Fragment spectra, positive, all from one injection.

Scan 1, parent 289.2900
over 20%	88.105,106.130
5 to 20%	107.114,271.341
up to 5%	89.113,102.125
Ion formula probably C17H38NO2+. The selected precursor is its M+1 isotope peak. RT = 658 s

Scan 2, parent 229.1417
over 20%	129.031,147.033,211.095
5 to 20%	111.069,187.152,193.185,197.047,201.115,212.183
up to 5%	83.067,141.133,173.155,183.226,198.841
Ion formula probably C12H21O4+. This scan alone may not settle the call. Some main peaks are unassigned, so the spectrum may be mixed. RT = 657 s

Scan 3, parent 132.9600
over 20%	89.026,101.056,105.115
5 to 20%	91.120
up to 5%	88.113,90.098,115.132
Likely inorganic or metal-containing ion. This scan alone may not settle the call. Confidence 0.78. RT = 659 s

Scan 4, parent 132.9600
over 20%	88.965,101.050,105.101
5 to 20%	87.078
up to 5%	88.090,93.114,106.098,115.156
Likely inorganic or metal-containing ion. This scan alone may not settle the call. Confidence 0.78. RT = 657 s

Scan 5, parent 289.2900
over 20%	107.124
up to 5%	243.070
Ion formula probably C17H38NO2+. The selected precursor is its M+1 isotope peak. RT = 659 s

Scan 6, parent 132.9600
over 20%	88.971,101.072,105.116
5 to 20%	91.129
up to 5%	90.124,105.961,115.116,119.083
Likely inorganic or metal-containing ion. This scan alone may not settle the call. Confidence 0.78. RT = 658 s

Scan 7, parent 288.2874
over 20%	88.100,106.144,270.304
Ion formula probably C17H38NO2+. Some main peaks are unassigned, so the spectrum may be mixed. RT = 657 s

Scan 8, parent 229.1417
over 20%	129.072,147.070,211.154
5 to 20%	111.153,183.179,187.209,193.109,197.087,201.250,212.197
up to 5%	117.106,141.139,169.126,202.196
Ion formula probably C12H21O4+. This scan alone may not settle the call. Some main peaks are unassigned, so the spectrum may be mixed. RT = 660 s

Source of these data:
Organism: Homo sapiens
Mass spectrometer: LTQ Orbitrap Velos (Thermo Scientific)
Study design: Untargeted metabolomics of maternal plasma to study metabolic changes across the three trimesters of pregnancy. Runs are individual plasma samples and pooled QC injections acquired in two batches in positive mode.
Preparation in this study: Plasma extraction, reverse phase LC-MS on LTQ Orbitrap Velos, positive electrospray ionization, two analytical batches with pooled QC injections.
This injection: material: maternal plasma
Dataset: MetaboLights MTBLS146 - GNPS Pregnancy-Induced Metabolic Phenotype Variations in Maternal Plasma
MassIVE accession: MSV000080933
